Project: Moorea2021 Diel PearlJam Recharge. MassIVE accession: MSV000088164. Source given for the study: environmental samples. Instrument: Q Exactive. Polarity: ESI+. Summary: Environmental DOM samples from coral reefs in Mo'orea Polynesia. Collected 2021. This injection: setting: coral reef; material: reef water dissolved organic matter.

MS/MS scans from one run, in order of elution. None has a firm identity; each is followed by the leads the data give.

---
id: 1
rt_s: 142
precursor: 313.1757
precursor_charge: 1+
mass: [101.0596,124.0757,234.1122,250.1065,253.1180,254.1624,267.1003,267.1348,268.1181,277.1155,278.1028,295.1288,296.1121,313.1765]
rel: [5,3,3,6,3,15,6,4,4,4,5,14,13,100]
ann: ["C5H9O2+","C7H10NO+","C13H16NO3+",null,"C12H17N2O4+","C13H22N2O3+•",null,"C13H19N2O4+","C13H18NO5+",null,null,null,null,"C15H25N2O5+ (precursor)"]
ID: Ion formula probably C15H25N2O5+.

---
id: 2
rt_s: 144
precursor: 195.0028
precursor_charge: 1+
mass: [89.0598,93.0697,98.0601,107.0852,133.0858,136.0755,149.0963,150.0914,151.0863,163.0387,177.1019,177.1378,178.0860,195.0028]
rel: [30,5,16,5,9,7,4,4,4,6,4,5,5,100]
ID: Formula: undetermined. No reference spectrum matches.

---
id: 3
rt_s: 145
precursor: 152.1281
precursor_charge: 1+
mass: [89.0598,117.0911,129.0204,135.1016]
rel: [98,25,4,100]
ann: ["C4H9O2+","C6H13O2+",null,"C6H15O3+"]
ID: Likely 2-(2-Ethoxyethoxy)ethanol, CCOCCOCCO (C6H14O3, [M+NH4]+). Likely class: Organooxygen compounds.
Possible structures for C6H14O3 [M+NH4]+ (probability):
  2-(2-Ethoxyethoxy)ethanol, CCOCCOCCO, p=0.77
  not listed, p=0.23

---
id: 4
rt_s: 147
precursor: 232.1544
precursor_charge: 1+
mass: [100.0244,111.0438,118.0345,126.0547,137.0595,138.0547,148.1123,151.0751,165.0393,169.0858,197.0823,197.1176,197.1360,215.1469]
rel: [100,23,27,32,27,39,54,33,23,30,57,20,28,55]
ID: Ion formula probably C11H22NO4+. A better scan would help confirm this.

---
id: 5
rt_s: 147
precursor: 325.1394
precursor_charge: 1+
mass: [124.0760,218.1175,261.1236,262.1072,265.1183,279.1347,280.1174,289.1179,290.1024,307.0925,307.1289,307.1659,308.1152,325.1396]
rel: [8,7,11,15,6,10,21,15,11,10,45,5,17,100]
ann: ["C7H10NO+","C13H16NO2+","C14H17N2O3+","C14H16NO4+","C13H17N2O4+","C14H19N2O4+","C14H18NO5+","C15H17N2O4+","C15H16NO5+",null,"C15H19N2O5+",null,null,"C15H21N2O6+ (precursor)"]
ID: Likely formula C15H20N2O6 ([M+H]+, ion C15H21N2O6+).

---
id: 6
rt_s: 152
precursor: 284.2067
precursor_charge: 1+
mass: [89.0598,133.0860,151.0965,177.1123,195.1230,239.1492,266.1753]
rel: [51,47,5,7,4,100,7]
ann: ["C4H9O2+","C6H13O3+","C6H15O4+",null,null,"C10H23O6+",null]
ID: [M+NH4]+ of C12H26O6; best candidate, uncertain: 3,6,9,12,15-Pentaoxaheptadecan-1-ol, CCOCCOCCOCCOCCOCCO.
Possible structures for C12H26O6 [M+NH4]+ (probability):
  3,6,9,12,15-Pentaoxaheptadecan-1-ol, CCOCCOCCOCCOCCOCCO, p=0.54
  not listed, p=0.46

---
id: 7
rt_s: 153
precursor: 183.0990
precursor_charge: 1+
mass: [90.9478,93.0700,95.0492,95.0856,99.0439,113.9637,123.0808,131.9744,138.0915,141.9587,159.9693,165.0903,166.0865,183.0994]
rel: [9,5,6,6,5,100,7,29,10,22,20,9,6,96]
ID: Ion formula probably C6H11N6O+. The call may need more than this one scan. Much of the strong signal is not assigned to this ion.

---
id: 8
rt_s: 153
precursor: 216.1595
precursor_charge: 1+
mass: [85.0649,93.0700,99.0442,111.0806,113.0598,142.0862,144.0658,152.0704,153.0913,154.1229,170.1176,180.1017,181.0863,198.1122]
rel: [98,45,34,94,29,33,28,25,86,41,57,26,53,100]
ann: ["C5H9O+","C7H9+","C5H7O2+","C7H11O+","C6H9O2+","C7H12NO2+","C6H10NO3+",null,"C9H13O2+","C9H16NO+","C9H16NO2+",null,null,null]
ID: Likely formula C11H21NO3 ([M+H]+, ion C11H22NO3+).
